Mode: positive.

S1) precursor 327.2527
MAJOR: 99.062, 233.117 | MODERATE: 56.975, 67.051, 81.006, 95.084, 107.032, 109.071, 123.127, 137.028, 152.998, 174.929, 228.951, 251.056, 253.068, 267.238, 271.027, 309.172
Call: Ion formula probably C19H35O4+. This spectrum alone may not be enough to confirm it. Eluted at 13.9 min.

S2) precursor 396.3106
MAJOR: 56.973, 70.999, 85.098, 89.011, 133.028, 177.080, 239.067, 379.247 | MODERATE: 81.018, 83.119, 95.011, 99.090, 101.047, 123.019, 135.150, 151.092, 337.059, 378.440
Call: Main product ions: 133.028 C8H5O2+, 81.018 CH5O4+. Ion formula probably C23H42NO4+. Eluted at 13.9 min.

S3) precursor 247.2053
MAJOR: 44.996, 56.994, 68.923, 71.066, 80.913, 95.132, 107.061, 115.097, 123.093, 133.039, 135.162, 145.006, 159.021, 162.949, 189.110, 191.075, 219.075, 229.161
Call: No formula scored well. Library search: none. Eluted at 13.9 min.

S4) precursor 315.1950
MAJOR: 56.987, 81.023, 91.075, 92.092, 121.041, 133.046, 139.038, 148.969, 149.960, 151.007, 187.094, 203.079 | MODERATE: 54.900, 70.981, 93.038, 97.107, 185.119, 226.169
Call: Ion formula probably C20H27O3+. This scan alone may not settle the call. Much of the strong signal is not assigned to this ion. Eluted at 13.9 min.

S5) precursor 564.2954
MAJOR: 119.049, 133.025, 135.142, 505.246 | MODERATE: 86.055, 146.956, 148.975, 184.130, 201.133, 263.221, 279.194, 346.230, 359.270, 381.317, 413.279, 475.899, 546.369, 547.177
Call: Main product ions: 279.194 C17H27O3+, 263.221 C14H31O4+, 119.049 C8H7O+. Ion formula probably C33H42NO7+. Eluted at 13.9 min.

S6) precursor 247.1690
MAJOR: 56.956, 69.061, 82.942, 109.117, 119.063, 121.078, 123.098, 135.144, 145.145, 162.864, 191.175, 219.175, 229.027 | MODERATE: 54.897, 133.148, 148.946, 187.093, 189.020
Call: No formula scored well. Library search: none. Eluted at 13.9 min.

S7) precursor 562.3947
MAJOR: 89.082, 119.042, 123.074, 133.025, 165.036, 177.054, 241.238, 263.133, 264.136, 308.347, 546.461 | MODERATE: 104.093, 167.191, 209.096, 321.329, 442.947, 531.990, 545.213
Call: No formula scored well. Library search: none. Eluted at 13.9 min.

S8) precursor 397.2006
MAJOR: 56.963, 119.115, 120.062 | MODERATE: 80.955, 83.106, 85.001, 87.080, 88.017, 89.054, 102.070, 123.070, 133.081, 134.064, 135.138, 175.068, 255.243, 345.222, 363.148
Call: The ion is C24H29O5+. This scan alone may not settle the call. Much of the strong signal is not assigned to this ion. Eluted at 13.9 min.

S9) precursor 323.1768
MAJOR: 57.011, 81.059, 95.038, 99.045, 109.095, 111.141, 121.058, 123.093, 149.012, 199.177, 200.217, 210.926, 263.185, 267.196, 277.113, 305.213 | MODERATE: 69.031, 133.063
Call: No formula scored well. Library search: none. Eluted at 13.9 min.

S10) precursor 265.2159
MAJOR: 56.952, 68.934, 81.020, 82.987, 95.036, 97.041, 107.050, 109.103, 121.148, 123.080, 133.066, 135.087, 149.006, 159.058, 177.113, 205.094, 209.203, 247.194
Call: No formula scored well. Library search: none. Eluted at 13.9 min.

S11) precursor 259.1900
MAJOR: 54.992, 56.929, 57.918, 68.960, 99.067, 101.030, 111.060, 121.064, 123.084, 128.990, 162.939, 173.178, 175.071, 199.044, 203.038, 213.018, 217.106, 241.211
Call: No formula scored well. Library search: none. Eluted at 14.0 min.

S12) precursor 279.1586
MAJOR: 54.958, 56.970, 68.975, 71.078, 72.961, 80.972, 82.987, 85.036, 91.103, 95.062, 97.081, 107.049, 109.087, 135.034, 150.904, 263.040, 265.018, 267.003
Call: No formula scored well. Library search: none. Eluted at 14.0 min.

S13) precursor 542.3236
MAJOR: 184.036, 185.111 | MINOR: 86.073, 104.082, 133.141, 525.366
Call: Likely formula C28H48NO7P ([M+H]+, ion C28H49NO7P+). This scan alone may not settle the call. Eluted at 14.0 min.

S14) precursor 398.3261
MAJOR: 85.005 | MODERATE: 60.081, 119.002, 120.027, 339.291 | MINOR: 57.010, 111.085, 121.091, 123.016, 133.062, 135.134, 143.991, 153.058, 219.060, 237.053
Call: The ion is C23H44NO4+. This scan alone may not settle the call. Eluted at 14.0 min.

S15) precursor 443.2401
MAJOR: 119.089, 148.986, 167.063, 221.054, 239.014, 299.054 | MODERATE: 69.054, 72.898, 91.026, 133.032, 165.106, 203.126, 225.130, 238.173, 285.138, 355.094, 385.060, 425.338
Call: Ion formula probably C24H36NaO6+. This scan alone may not settle the call. Eluted at 14.0 min.

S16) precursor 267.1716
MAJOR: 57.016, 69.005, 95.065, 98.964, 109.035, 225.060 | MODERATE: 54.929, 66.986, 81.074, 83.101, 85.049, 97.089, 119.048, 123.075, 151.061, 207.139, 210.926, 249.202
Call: No formula scored well. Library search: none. Eluted at 14.0 min.

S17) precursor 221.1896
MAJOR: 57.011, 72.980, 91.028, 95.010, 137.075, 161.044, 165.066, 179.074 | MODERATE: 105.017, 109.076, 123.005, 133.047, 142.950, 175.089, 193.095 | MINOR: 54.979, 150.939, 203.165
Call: No formula scored well. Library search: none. Eluted at 14.0 min.

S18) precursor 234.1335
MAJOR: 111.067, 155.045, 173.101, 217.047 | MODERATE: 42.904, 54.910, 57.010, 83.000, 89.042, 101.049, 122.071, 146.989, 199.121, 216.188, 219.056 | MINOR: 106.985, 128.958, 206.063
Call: No formula scored well. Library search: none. Eluted at 14.0 min.

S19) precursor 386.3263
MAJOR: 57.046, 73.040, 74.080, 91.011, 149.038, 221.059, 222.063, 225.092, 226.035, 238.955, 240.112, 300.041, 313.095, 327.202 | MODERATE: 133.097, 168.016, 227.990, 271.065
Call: Ion formula probably C22H44NO4+. Much of the strong signal is not assigned to this ion. Eluted at 14.0 min.

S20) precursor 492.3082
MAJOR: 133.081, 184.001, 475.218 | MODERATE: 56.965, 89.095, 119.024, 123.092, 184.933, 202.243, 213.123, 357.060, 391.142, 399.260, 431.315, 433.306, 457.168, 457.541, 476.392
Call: Ion formula probably C24H47NO7P+. This scan alone may not settle the call. Much of the strong signal is not assigned to this ion. Eluted at 14.0 min.

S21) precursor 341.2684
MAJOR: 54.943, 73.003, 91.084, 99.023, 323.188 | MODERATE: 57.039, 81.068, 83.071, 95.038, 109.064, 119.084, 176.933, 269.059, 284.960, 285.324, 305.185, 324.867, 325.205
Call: Ion formula probably C20H37O4+. Much of the strong signal is not assigned to this ion. Eluted at 14.0 min.

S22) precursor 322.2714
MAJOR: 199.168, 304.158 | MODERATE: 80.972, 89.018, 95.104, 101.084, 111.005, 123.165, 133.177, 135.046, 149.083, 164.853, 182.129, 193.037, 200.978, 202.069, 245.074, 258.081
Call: Ion formula probably C18H37NNaO2+. Another ion of the same compound would help confirm this. Eluted at 14.1 min.

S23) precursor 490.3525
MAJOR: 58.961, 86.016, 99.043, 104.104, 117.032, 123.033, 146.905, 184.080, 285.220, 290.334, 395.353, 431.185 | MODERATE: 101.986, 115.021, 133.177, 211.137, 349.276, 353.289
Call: Fragments: 285.220 C20H29O+, 99.043 C5H7O2+. Ion formula probably C29H48NO5+. Eluted at 14.1 min.

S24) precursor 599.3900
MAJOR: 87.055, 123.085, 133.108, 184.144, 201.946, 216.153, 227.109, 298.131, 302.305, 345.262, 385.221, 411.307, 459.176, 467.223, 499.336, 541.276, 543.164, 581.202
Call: No formula scored well. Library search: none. Eluted at 14.1 min.

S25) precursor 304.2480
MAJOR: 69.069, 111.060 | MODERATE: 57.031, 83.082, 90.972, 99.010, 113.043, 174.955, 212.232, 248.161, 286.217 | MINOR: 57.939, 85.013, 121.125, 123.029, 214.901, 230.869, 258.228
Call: Ion formula probably C16H34NO4+. Much of the strong signal is not assigned to this ion. Eluted at 14.1 min.

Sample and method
Organism or sample type: Homo sapiens
Acquired on: Orbitrap Eclipse
Study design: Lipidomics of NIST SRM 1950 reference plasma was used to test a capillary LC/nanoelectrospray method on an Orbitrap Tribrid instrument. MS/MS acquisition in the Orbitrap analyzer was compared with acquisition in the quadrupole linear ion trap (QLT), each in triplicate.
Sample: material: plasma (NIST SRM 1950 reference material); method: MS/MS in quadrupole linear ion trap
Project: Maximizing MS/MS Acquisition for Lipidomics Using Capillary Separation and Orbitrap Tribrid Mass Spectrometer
